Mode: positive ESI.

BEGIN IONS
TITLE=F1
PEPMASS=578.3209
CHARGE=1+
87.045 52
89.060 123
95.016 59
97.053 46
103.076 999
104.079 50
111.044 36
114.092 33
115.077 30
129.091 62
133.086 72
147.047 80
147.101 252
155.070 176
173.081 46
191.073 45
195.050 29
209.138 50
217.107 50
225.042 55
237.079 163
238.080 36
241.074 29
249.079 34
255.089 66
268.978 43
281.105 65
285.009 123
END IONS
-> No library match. Formula: undetermined. Fragments with one fitting formula: 89.060 C4H9O2+, 87.045 C4H7O2+. Retention 6.1 min.

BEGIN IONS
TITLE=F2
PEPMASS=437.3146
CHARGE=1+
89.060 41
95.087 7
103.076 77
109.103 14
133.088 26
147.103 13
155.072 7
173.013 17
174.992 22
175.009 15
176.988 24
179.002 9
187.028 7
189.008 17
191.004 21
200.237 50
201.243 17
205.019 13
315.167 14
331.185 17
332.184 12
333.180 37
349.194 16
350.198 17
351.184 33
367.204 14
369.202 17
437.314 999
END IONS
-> Composition C26H42N2NaO2+; not identified further. Another ion of the same compound would help confirm this. Retention 8.2 min.

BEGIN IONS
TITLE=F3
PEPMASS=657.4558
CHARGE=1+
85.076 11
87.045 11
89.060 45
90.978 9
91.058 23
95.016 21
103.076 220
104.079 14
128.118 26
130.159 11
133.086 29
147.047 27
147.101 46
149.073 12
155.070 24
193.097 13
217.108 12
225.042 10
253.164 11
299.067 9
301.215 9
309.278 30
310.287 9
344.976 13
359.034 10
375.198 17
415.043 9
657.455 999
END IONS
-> Ion formula probably C34H66NaO10+. Retention 8.3 min.
Chance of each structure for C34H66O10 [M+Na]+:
  14% CCCCCCCCC=CCCCCCCCC(=O)OCCOCCOCCOCCOCCOCCOCCOCCO
  86% not listed

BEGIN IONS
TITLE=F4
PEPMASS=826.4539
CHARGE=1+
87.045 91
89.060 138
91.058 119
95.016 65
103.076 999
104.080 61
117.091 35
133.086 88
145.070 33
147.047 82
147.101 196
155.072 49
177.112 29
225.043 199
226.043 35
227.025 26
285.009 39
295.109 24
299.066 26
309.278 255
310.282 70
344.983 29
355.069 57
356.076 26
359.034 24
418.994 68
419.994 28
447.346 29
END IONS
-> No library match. Formula: undetermined. Fragments with one fitting formula: 89.060 C4H9O2+, 87.045 C4H7O2+. Retention 8.6 min.

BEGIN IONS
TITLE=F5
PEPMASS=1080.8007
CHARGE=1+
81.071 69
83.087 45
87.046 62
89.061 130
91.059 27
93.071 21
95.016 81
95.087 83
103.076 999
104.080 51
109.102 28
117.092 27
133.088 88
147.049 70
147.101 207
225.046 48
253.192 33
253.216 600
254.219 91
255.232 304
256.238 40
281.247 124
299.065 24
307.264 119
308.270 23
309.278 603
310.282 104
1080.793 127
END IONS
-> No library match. Formula: undetermined. Fragments with one fitting formula: 95.087 C7H11+, 89.061 C4H9O2+, 87.046 C4H7O2+, 81.071 C6H9+. Retention 10.5 min.

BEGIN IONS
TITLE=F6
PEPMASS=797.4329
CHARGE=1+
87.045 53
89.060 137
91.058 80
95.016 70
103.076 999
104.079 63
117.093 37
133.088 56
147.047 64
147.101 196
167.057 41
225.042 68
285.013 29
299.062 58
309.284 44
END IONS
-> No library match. Formula: undetermined. Fragments with one fitting formula: 89.060 C4H9O2+, 87.045 C4H7O2+. Retention 10.7 min.

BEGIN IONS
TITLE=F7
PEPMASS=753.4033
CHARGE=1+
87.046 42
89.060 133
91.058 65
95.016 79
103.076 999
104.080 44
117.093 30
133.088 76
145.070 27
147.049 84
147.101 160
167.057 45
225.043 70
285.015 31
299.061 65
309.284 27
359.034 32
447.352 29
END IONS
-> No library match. Formula: undetermined. Fragments with one fitting formula: 89.060 C4H9O2+. Retention 10.7 min.

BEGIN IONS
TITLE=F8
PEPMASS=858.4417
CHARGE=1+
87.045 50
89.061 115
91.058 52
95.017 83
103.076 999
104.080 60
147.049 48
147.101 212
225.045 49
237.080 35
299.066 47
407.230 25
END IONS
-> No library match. Formula: undetermined. Fragments with one fitting formula: 89.061 C4H9O2+, 87.045 C4H7O2+. Retention 10.7 min.

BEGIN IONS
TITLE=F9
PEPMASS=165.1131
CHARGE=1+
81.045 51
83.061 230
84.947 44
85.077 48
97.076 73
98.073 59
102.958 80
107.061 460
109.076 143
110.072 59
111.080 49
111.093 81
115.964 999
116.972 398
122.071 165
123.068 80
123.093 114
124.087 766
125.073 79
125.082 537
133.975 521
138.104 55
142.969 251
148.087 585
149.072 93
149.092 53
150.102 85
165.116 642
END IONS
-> Ion formula probably C8H13N4+. Retention 10.9 min.

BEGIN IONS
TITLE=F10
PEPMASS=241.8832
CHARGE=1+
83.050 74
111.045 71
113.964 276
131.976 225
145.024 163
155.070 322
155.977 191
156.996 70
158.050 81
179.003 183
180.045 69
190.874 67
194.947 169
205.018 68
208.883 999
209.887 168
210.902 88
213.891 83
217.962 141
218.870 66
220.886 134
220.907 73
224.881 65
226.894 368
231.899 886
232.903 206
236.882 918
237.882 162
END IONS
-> Reads as inorganic or metal-containing ion. Retention 11.4 min.

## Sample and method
Sample origin: Homo sapiens
Mass spectrometer: Q Exactive
Preparation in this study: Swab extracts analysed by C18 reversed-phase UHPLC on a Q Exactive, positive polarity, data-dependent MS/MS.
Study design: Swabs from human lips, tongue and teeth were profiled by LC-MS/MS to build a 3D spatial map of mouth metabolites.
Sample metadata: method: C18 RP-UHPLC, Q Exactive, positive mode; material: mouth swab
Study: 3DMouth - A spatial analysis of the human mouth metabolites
